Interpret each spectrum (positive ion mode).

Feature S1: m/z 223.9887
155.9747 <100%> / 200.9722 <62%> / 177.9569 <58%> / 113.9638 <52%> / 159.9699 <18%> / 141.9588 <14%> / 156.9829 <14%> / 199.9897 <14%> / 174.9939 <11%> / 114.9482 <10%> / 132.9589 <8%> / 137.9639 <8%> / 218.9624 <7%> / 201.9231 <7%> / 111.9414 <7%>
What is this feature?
Likely inorganic or metal-containing ion. Observed at 17 s.

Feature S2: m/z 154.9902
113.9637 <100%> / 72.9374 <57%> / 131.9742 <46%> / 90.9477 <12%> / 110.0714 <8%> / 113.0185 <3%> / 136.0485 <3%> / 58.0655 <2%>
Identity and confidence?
Likely inorganic or metal-containing ion. Observed at 18 s.

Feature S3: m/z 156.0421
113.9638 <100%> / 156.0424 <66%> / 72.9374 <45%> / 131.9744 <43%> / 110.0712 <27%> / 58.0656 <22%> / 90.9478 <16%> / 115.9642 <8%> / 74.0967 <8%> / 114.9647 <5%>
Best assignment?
Likely inorganic or metal-containing ion. A better scan would help confirm this. Observed at 19 s.

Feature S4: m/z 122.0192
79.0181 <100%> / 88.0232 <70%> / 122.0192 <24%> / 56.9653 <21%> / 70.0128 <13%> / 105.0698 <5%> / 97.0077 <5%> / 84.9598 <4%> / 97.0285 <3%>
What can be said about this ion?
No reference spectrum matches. No confident formula. Observed at 22 s.

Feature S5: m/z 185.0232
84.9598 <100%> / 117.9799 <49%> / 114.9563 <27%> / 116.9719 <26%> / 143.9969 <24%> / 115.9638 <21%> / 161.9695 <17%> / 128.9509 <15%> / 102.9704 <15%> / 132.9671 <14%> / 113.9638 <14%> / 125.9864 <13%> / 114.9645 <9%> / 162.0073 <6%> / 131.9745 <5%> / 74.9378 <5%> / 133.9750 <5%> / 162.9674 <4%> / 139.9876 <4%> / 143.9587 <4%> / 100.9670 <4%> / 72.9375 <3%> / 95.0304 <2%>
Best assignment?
Likely inorganic or metal-containing ion. Observed at 22 s.

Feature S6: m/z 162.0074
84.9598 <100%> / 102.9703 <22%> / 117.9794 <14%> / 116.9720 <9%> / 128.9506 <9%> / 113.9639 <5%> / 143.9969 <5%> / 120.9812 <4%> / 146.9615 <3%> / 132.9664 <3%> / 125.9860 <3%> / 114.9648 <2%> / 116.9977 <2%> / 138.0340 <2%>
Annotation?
Likely inorganic or metal-containing ion. Observed at 23 s.

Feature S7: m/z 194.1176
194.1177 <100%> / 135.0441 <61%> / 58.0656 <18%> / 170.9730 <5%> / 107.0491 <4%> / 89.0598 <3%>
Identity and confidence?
[M]+ of C11H16NO2; best candidate, uncertain: (4-carboxyphenyl)methyl-trimethylazanium, C[N+](C)(C)Cc1ccc(C(=O)O)cc1. Observed at 24 s.
Structure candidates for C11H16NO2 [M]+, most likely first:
  0.57 (4-carboxyphenyl)methyl-trimethylazanium, C[N+](C)(C)Cc1ccc(C(=O)O)cc1
  0.06 (3-carboxyphenyl)methyl-trimethylazanium, C[N+](C)(C)Cc1cccc(C(=O)O)c1
  0.37 something else
Peak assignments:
  m/z 58.0656 C3H8N+
  m/z 107.0491 C7H7O+ (loss of C4H9NO)
  m/z 135.0441 C8H7O2+ (loss of C3H9N)
  m/z 194.1177 precursor

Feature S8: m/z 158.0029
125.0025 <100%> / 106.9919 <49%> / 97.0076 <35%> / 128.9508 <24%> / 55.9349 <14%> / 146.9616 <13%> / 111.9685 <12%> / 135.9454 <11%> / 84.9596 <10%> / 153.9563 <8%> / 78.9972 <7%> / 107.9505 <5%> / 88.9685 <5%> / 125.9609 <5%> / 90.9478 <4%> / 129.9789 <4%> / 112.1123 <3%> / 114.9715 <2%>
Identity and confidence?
Likely inorganic or metal-containing ion. A better scan would help confirm this. Observed at 24 s.

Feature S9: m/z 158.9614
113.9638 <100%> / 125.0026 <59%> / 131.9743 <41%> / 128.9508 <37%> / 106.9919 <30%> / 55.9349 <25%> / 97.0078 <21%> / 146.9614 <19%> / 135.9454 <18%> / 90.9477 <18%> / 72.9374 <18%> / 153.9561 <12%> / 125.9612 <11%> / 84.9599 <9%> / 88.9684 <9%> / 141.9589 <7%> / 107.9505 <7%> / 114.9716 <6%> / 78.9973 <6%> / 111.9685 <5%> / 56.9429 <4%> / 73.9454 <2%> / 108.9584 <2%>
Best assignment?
Likely inorganic or metal-containing ion. Observed at 24 s.

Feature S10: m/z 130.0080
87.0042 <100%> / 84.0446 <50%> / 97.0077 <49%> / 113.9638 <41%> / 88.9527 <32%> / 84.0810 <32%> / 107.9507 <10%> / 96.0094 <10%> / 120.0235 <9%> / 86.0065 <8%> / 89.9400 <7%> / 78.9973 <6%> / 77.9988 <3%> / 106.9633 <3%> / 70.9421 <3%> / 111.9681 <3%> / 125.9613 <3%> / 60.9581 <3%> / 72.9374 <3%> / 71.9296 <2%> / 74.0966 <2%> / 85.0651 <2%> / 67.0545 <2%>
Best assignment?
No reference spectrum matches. No confident formula. Observed at 24 s.

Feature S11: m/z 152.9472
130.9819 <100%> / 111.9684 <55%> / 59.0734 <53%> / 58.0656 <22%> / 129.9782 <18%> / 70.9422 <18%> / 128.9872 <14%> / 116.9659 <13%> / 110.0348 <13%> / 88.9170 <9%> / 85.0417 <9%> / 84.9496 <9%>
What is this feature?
Likely inorganic or metal-containing ion. Observed at 24 s.

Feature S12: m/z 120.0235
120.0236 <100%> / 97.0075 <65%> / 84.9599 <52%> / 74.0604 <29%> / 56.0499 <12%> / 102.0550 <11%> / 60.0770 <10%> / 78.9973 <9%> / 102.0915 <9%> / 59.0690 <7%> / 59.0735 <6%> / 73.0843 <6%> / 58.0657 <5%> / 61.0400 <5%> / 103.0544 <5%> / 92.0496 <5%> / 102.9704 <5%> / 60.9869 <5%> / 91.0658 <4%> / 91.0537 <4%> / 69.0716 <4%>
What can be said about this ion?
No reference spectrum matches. No confident formula. Observed at 25 s.

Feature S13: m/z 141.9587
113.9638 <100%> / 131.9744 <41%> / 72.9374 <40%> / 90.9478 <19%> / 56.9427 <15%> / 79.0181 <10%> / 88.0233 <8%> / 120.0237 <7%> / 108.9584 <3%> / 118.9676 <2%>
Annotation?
Likely inorganic or metal-containing ion. Observed at 27 s.

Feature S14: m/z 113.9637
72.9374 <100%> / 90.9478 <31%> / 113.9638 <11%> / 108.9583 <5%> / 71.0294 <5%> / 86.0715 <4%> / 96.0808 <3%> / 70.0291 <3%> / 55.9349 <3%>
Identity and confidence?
Probably not a sample metabolite as such: iron adduct ion, FeC2H4NO+. Observed at 28 s.

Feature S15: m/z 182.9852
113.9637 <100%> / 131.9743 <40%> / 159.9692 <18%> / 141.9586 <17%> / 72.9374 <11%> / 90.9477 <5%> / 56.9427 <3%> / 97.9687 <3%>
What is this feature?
Likely inorganic or metal-containing ion. Observed at 28 s.

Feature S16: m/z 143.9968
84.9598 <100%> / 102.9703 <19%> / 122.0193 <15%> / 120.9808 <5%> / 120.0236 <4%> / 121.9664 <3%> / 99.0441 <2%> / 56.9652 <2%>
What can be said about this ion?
Likely inorganic or metal-containing ion. Observed at 29 s.

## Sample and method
Run details: a blank or control run
